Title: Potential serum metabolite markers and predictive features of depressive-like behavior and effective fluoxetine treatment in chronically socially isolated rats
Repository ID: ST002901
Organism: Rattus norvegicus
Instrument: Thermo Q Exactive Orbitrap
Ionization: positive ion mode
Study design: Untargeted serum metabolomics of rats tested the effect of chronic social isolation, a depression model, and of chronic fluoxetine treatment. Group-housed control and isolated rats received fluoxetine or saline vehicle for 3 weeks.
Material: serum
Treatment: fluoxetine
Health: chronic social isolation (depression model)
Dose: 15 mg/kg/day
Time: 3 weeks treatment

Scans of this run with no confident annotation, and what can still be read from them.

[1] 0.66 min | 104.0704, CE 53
58.0655 / 637 = C3H8N+ (loss of CH2O2)
59.0734 / 73
60.0812 / 1000 = C3H10N+ (loss of CO2)
ID: C4H10NO2+; most likely C4H9NO2 as [M+H]+. No structure assigned. Estimated probability 0.74. The spectrum may be mixed.

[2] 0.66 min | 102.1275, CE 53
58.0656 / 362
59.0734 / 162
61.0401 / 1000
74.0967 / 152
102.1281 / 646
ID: C6H16N+; most likely C6H15N as [M+H]+. No structure assigned. The spectrum may be mixed.

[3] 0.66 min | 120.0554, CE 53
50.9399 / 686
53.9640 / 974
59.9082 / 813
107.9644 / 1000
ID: Tentative composition C6H6N3+. Some main peaks are unassigned, so the spectrum may be mixed.

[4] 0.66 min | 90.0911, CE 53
70.0655 / 346
72.0810 / 1000 = C4H10N+ (loss of H2O)
90.0916 / 675 = C4H12NO+ (precursor)
ID: [M+H]+ of C4H11NO; a weak lead is Dimethylethanolamine, CN(C)CCO or something close to it. Estimated probability 0.52. The spectrum may be mixed.
Chance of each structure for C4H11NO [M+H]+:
- Dimethylethanolamine, CN(C)CCO, p=0.45
- other, p=0.55

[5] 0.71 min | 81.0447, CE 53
53.9979 / 135
54.0344 / 1000 = C3H4N+ (loss of HCN)
56.1041 / 51
58.1045 / 46
58.5897 / 52
67.7749 / 59
71.2642 / 56
81.0451 / 346 = C4H5N2+ (precursor)
ID: C4H5N2+; most likely C4H4N2 as [M+H]+. No structure assigned. Estimated probability 0.88.
Chance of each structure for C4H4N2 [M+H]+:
- Pyrimidine, c1cncnc1, p=0.29
- Pyridazine, c1ccnnc1, p=0.07
- Pyrazine, c1cnccn1, p=0.07
- other, p=0.57

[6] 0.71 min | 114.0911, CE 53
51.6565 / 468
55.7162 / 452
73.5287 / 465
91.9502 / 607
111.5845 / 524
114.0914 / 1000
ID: Ion formula C6H12NO+; adduct and structure open. This scan alone may not settle the call. Some main peaks are unassigned, so the spectrum may be mixed. The spectrum may be mixed.

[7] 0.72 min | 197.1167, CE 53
67.0543 / 86 = C5H7+ (loss of C6H10O3)
83.0128 / 261 = C4H3O2+ (loss of C7H14O)
115.8777 / 97
153.0542 / 109 = C8H9O3+ (loss of C3H8)
197.1176 / 1000 = C11H17O3+ (precursor)
ID: Tentative composition C11H17O3+. Estimated probability 0.89.
Chance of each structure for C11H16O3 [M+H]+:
- 2-methoxy-3,5-dimethyl-6-propan-2-ylpyran-4-one, COc1oc(C(C)C)c(C)c(=O)c1C, p=0.27
- Versicolone B, CCC(C)c1oc(CO)cc(=O)c1C, p=0.05
- 5-butyl-4-methoxy-6-methyl-2H-pyran-2-one, CCCCc1c(OC)cc(=O)oc1C, p=0.05
- other, p=0.63

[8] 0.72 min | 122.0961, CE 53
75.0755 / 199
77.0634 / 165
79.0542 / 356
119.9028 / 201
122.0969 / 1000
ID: Ion formula C8H12N+; adduct and structure open.

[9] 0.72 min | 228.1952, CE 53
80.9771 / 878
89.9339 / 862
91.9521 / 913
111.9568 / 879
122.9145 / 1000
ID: Ion formula C13H26NO2+; adduct and structure open. Some main peaks are unassigned, so the spectrum may be mixed.

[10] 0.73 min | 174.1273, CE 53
52.9634 / 271
91.0545 / 480 = C7H7+ (loss of C5H9N)
132.0813 / 572 = C9H10N+ (loss of C3H6)
144.0814 / 1000 = C10H10N+ (loss of C2H6)
174.1286 / 787 = C12H16N+ (precursor)
ID: C12H16N+; most likely C12H15N as [M+H]+. No structure assigned. Estimated probability 0.77.
Chance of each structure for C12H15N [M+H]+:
- 2,2,4-Trimethyl-1,2-dihydroquinoline, CC1=CC(C)(C)Nc2ccccc21, p=0.34
- other, p=0.66

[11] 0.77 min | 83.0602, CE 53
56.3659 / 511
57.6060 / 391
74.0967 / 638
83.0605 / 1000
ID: Ion formula C4H7N2+; adduct and structure open. This scan alone may not settle the call. Some main peaks are unassigned, so the spectrum may be mixed.

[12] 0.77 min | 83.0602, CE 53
53.1963 / 291
56.0499 / 1000 = C3H6N+ (loss of HCN)
57.2713 / 357
ID: C4H7N2+; most likely C4H6N2 as [M+H]+. No structure assigned. This scan alone may not settle the call. Estimated probability 0.71.
Chance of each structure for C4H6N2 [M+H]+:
- Fomepizole, Cc1cn[nH]c1, p=0.35
- 1-Methylimidazole, Cn1ccnc1, p=0.11
- 4-methylimidazole, Cc1cnc[nH]1, p=0.05
- other, p=0.49

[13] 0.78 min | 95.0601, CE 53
54.0343 / 1000 = C3H4N+ (loss of C2H3N)
55.0422 / 40
68.3617 / 21
71.7805 / 23
73.8109 / 21
88.1832 / 23
ID: Ion formula C5H7N2+; adduct and structure open. Estimated probability 1.00.

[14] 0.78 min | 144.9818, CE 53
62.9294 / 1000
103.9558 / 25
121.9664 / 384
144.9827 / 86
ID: Reads as inorganic or metal-containing ion. Estimated probability 0.80.

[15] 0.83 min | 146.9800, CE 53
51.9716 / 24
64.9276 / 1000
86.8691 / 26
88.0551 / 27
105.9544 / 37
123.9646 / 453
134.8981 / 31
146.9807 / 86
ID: Reads as inorganic or metal-containing ion. Estimated probability 0.80.

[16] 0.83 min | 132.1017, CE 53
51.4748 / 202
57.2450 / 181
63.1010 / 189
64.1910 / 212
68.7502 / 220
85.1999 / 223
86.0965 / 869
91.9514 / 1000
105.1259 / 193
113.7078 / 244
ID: C6H14NO2+; most likely C6H13NO2 as [M+H]+. No structure assigned. Some main peaks are unassigned, so the spectrum may be mixed.

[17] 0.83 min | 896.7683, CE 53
65.0390 / 144 = C5H5+
67.0546 / 1000 = C5H7+
69.0702 / 99 = C5H9+
79.0544 / 455 = C6H7+
81.0702 / 430 = C6H9+
91.0545 / 388 = C7H7+
93.0703 / 169 = C7H9+
95.0494 / 221 = C6H7O+
95.0859 / 168 = C7H11+
896.7711 / 428 = C57H102NO6+ (precursor)
ID: C57H102NO6+; most likely C57H98O6 as [M+NH4]+. No structure assigned. Estimated probability 0.96.

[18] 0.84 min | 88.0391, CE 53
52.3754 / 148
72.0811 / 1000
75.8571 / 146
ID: Tentative composition C3H6NO2+. This scan alone may not settle the call. Some main peaks are unassigned, so the spectrum may be mixed.

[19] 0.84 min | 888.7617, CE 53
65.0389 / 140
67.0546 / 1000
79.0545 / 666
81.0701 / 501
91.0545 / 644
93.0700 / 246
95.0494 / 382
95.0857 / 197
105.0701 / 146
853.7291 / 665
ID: Neutral losses: H2O + NH3 to 853.7291.

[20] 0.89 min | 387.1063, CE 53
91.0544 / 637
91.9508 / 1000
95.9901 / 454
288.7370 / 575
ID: Tentative composition C20H19O8+. This scan alone may not settle the call. Some main peaks are unassigned, so the spectrum may be mixed.

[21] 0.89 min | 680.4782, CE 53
57.0704 / 680 = C4H9+
91.0546 / 445 = C7H7+
95.0494 / 341 = C6H7O+
105.0703 / 151 = C8H9+
117.0703 / 162 = C9H9+
152.0624 / 175
327.0786 / 893 = C18H16O4P+
383.1413 / 660 = C22H24O4P+
439.2042 / 341 = C26H32O4P+
663.4558 / 1000 = C42H64O4P+ (loss of NH3)
ID: Likely Tris(2,4-di-tert-butylphenyl)phosphate, CC(C)(C)c1ccc(OP(=O)(Oc2ccc(C(C)(C)C)cc2C(C)(C)C)Oc2ccc(C(C)(C)C)cc2C(C)(C)C)c(C(C)(C)C)c1 or a close isomer (C42H63O4P, [M+NH4]+). Estimated probability 0.71.
Chance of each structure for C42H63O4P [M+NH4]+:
- Tris(2,4-di-tert-butylphenyl)phosphate, CC(C)(C)c1ccc(OP(=O)(Oc2ccc(C(C)(C)C)cc2C(C)(C)C)Oc2ccc(C(C)(C)C)cc2C(C)(C)C)c(C(C)(C)C)c1, p=0.34
- tris(3,5-ditert-butylphenyl) phosphate, CC(C)(C)c1cc(OP(=O)(Oc2cc(C(C)(C)C)cc(C(C)(C)C)c2)Oc2cc(C(C)(C)C)cc(C(C)(C)C)c2)cc(C(C)(C)C)c1, p=0.06
- tris[4-(2,4,4-trimethylpentan-2-yl)phenyl] phosphate, CC(C)(C)CC(C)(C)c1ccc(OP(=O)(Oc2ccc(C(C)(C)CC(C)(C)C)cc2)Oc2ccc(C(C)(C)CC(C)(C)C)cc2)cc1, p=0.05
- tris(3,4-ditert-butylphenyl) phosphate, CC(C)(C)c1ccc(OP(=O)(Oc2ccc(C(C)(C)C)c(C(C)(C)C)c2)Oc2ccc(C(C)(C)C)c(C(C)(C)C)c2)cc1C(C)(C)C, p=0.03
- other, p=0.52

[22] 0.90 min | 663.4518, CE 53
57.0703 / 637 = C4H9+
91.0545 / 454 = C7H7+
95.0494 / 302 = C6H7O+
105.0700 / 111 = C8H9+
117.0701 / 185 = C9H9+
152.0624 / 220 = C12H8+•
327.0787 / 1000 = C18H16O4P+
383.1414 / 408 = C22H24O4P+
607.3922 / 112 = C38H56O4P+ (loss of C4H8)
663.4546 / 981 = C42H64O4P+ (precursor)
ID: C42H64O4P+; most likely C42H63O4P as [M+H]+. No structure assigned. Estimated probability 0.90.
Chance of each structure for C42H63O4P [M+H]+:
- Tris(2,4-di-tert-butylphenyl)phosphate, CC(C)(C)c1ccc(OP(=O)(Oc2ccc(C(C)(C)C)cc2C(C)(C)C)Oc2ccc(C(C)(C)C)cc2C(C)(C)C)c(C(C)(C)C)c1, p=0.24
- tris(3,4-ditert-butylphenyl) phosphate, CC(C)(C)c1ccc(OP(=O)(Oc2ccc(C(C)(C)C)c(C(C)(C)C)c2)Oc2ccc(C(C)(C)C)c(C(C)(C)C)c2)cc1C(C)(C)C, p=0.04
- tris[4-(2,4,4-trimethylpentan-2-yl)phenyl] phosphate, CC(C)(C)CC(C)(C)c1ccc(OP(=O)(Oc2ccc(C(C)(C)CC(C)(C)C)cc2)Oc2ccc(C(C)(C)CC(C)(C)C)cc2)cc1, p=0.04
- tris[2-(2,4,4-trimethylpentan-2-yl)phenyl] phosphate, CC(C)(C)CC(C)(C)c1ccccc1OP(=O)(Oc1ccccc1C(C)(C)CC(C)(C)C)Oc1ccccc1C(C)(C)CC(C)(C)C, p=0.03
- other, p=0.65

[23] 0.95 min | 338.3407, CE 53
55.0547 / 868 = C4H7+
57.0703 / 339 = C4H9+
67.0546 / 250 = C5H7+
69.0702 / 452 = C5H9+
79.0545 / 210 = C6H7+
81.0702 / 155 = C6H9+
83.0859 / 212 = C6H11+
127.0126 / 466
321.3161 / 176 = C22H41O+ (loss of NH3)
338.3422 / 1000 = C22H44NO+ (precursor)
ID: Tentative composition C22H44NO+. Estimated probability 0.89.

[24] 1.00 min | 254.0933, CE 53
67.0545 / 374 = C5H7+ (loss of C8H10ClNO2)
111.0444 / 320 = C6H7O2+ (loss of C7H10ClN)
115.0545 / 274 = C9H7+ (loss of C4H10ClNO2)
125.0156 / 462 = C7H6Cl+ (loss of C6H11NO2)
138.9950 / 578 = C7H4ClO+ (loss of C6H13NO)
139.0063 / 444
141.0703 / 1000 = C11H9+ (loss of C2H8ClNO2)
142.0782 / 881 = C11H10+•
177.0470 / 811 = C11H10Cl+ (loss of C2H7NO2)
254.0951 / 388 = C13H17ClNO2+ (precursor)
ID: Tentative composition C13H17ClNO2+. Estimated probability 0.74.

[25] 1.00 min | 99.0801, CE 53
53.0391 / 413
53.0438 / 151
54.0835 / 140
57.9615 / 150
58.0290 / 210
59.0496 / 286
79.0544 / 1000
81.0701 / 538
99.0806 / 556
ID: Ion formula C6H11O+; adduct and structure open.

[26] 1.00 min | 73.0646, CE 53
55.0547 / 81 = C4H7+ (loss of H2O)
57.0340 / 18 = C3H5O+ (loss of CH4)
73.0650 / 1000 = C4H9O+ (precursor)
ID: C4H9O+; most likely C4H8O as [M+H]+. No structure assigned. Estimated probability 0.96.
Chance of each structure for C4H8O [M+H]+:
- Butanone, CCC(C)=O, p=0.43
- 2-methylpropanal, CC(C)C=O, p=0.18
- Butanal, CCCC=O, p=0.06
- other, p=0.33

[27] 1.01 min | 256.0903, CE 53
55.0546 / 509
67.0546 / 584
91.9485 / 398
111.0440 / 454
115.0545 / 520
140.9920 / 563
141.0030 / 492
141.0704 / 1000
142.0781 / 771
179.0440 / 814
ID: Tentative composition C13H17ClNO2+. The selected precursor is its M+2 isotope peak. Estimated probability 0.67.

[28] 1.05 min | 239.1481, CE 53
89.0599 / 1000 = C4H9O2+ (loss of C6H14O4)
125.0155 / 98
126.0186 / 134
133.0863 / 417 = C6H13O3+ (loss of C4H10O3)
177.1129 / 83 = C8H17O4+ (loss of C2H6O2)
239.1496 / 110 = C10H23O6+ (precursor)
ID: Tentatively pentaethylene glycol, OCCOCCOCCOCCOCCO (C10H22O6, [M+H]+). Estimated probability 0.66.
Chance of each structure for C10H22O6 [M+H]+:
- pentaethylene glycol, OCCOCCOCCOCCOCCO, p=0.66
- other, p=0.34

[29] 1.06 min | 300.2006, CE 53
75.0562 / 153
89.0601 / 681 = C4H9O2+
91.0543 / 146 = C7H7+
128.8630 / 193
133.0863 / 251 = C6H13O3+ (loss of C6H17NO4)
193.8090 / 176
269.8603 / 205
283.1751 / 1000 = C12H27O7+ (loss of NH3)
ID: Tentatively Hexaethylene glycol, OCCOCCOCCOCCOCCOCCO (C12H26O7, [M+NH4]+). Estimated probability 0.56.
Chance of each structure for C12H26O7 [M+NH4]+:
- Hexaethylene glycol, OCCOCCOCCOCCOCCOCCO, p=0.56
- other, p=0.44

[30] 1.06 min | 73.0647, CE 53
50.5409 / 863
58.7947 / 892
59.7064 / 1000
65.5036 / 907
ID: Ion formula C4H9O+; adduct and structure open. This scan alone may not settle the call. Some main peaks are unassigned, so the spectrum may be mixed.

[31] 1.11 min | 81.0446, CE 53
50.7184 / 57
53.9979 / 203
54.0344 / 1000 = C3H4N+ (loss of HCN)
57.4442 / 53
60.6893 / 57
73.2545 / 65
81.0450 / 353 = C4H5N2+ (precursor)
ID: C4H5N2+; most likely C4H4N2 as [M+H]+. No structure assigned. Estimated probability 0.88.
Chance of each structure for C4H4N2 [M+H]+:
- Pyrimidine, c1cncnc1, p=0.29
- Pyridazine, c1ccnnc1, p=0.07
- Pyrazine, c1cnccn1, p=0.07
- other, p=0.57

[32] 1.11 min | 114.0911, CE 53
58.0292 / 131 = C2H4NO+ (loss of C4H8)
60.0450 / 103 = C2H6NO+ (loss of C4H6)
70.0654 / 152 = C4H8N+ (loss of C2H4O)
72.0812 / 83 = C4H10N+ (loss of C2H2O)
80.0165 / 100
82.9342 / 101
91.9512 / 116
114.0917 / 1000 = C6H12NO+ (precursor)
ID: C6H12NO+; most likely C6H11NO as [M+H]+. No structure assigned. Estimated probability 0.70.
Chance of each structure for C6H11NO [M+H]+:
- 2,4,5-trimethyl-2,5-dihydro-1,3-oxazole, CC1=NC(C)OC1C, p=0.28
- 2,3-dimethyl-3,4-dihydro-2H-1,4-oxazine, CC1NC=COC1C, p=0.05
- N-(2-ethenoxyethyl)ethanimine, C=COCCN=CC, p=0.04
- other, p=0.63

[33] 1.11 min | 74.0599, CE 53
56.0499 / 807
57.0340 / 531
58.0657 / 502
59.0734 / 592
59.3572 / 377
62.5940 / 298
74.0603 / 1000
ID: C3H8NO+; most likely C3H7NO as [M+H]+. No structure assigned.

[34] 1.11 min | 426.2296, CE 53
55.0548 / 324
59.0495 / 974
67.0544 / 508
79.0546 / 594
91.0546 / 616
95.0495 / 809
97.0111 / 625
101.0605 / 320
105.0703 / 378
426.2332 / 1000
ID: Candidate ion formulas, none certain: C22H36NO5S+ (76% of fragment height). Assuming C22H36NO5S+: main product ions: 105.0703 C8H9+, 101.0605 C5H9O2+, 97.0111 C5H5S+, 95.0495 C6H7O+, 91.0546 C7H7+, 79.0546 C6H7+, 67.0544 C5H7+, 59.0495 C3H7O+, 55.0548 C4H7+.
